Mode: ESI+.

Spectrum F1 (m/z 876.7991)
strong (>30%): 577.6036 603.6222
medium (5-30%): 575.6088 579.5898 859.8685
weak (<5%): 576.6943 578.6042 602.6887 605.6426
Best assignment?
Composition C55H106NO6+; not identified further. A better scan would help confirm this. Eluted at 75.5 min.

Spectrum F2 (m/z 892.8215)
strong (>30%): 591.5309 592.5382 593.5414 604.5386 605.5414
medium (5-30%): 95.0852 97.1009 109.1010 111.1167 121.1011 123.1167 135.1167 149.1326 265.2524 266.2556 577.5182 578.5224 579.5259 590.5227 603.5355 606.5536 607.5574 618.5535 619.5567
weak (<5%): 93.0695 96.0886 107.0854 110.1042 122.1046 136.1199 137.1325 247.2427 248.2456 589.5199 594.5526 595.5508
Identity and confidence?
Tentative composition C56H108NO6+. What was isolated is the M+2 isotope of that ion. Eluted at 71.6 min.

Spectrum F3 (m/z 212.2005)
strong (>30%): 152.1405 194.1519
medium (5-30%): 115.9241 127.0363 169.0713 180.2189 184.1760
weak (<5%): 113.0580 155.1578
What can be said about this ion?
Tentative composition C13H26NO+. Some main peaks are unassigned, so the spectrum may be mixed. Eluted at 77.0 min.

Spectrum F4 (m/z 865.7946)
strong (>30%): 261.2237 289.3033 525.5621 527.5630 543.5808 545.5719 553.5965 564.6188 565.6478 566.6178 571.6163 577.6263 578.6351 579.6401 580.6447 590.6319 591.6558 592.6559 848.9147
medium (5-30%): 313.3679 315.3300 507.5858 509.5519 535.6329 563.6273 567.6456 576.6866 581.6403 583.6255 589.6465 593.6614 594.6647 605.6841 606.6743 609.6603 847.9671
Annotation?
Tentative composition C53H105N2O6+. This ion alone may not settle the call. Eluted at 70.9 min.

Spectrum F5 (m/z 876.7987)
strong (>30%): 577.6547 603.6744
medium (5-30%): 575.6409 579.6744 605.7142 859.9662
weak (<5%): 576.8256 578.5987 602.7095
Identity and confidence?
Tentative composition C55H106NO6+. Eluted at 78.6 min.

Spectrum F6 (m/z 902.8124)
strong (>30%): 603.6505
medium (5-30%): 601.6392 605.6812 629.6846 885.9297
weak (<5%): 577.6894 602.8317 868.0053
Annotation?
Tentative composition C57H108NO6+. Eluted at 74.6 min.

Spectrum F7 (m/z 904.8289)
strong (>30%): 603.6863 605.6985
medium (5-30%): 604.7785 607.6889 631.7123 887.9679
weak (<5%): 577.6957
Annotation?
Tentative composition C57H110NO6+. Eluted at 74.0 min.

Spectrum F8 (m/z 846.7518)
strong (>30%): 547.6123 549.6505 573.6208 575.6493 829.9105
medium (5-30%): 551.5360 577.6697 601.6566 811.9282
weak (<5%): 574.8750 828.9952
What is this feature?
Tentative composition C53H100NO6+. Eluted at 71.8 min.

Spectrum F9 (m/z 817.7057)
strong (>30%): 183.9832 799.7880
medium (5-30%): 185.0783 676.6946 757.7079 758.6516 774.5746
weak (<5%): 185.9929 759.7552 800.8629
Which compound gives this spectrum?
Tentative composition C47H96N2O6P+. What was isolated is the M+2 isotope of that ion. Eluted at 74.6 min.

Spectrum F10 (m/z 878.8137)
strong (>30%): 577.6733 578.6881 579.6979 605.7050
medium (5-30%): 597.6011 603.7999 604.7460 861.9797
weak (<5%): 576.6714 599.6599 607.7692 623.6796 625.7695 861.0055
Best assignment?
Composition C55H108NO6+; not identified further. A better scan would help confirm this. Eluted at 77.9 min.

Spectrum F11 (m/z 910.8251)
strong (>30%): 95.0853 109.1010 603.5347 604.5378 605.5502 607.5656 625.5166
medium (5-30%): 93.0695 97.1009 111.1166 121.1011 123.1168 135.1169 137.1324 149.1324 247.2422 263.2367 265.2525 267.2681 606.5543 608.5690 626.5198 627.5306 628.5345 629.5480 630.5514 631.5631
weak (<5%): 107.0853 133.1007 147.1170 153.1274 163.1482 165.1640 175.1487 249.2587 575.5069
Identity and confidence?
Low-mass fragments fit 149.1324 C11H17+, 137.1324 C10H17+, 135.1169 C10H15+, 123.1168 C9H15+, 121.1011 C9H13+, 111.1166 C8H15+, 109.1010 C8H13+, 97.1009 C7H13+, 95.0853 C7H11+, 93.0695 C7H9+. Eluted at 72.1 min.

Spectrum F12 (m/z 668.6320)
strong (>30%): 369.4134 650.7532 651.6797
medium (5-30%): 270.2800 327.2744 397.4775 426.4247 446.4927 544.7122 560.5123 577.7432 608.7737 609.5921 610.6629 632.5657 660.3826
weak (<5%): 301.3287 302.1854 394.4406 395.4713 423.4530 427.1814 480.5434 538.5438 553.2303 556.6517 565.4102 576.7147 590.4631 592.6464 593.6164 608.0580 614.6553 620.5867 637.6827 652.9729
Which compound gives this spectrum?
Tentative composition C45H82NO2+. This ion alone may not settle the call. Some main peaks are unassigned, so the spectrum may be mixed. Eluted at 73.4 min.

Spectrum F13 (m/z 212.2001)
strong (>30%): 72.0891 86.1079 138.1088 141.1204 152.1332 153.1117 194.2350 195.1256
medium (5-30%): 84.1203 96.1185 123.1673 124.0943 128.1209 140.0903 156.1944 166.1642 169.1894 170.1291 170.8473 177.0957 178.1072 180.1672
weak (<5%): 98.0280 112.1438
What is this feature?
Tentative composition C13H26NO+. Some main peaks are unassigned, so the spectrum may be mixed. Eluted at 74.1 min.

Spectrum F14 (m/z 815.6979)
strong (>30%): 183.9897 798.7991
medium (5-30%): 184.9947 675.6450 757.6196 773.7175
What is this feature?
Tentative composition C47H96N2O6P+. Eluted at 75.0 min.

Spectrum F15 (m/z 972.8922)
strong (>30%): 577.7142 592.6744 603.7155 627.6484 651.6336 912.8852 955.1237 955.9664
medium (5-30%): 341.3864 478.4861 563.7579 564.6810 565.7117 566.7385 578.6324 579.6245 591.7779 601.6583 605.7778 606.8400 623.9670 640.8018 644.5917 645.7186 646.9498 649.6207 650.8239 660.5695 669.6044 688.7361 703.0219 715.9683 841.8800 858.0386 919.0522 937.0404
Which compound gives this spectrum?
Tentative composition C62H118NO6+. Eluted at 71.6 min.

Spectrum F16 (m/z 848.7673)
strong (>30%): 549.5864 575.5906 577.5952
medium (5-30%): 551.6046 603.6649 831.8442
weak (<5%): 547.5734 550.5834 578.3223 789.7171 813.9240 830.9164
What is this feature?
Composition C53H102NO6+; not identified further. A better scan would help confirm this. Eluted at 76.5 min.

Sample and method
Source: Papio anubis
Acquired on: LTQ Orbitrap Velos (Thermo Scientific)
Preparation in this study: Lipid extraction from fetal left ventricle tissue; nanoACQUITY UPLC HSS T3 reverse-phase column, positive ESI, LTQ Orbitrap Velos, m/z 200-2000.
Material: fetal cardiac tissue
Study: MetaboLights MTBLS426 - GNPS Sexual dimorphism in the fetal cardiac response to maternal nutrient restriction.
Keywords: Papio anubis
MassIVE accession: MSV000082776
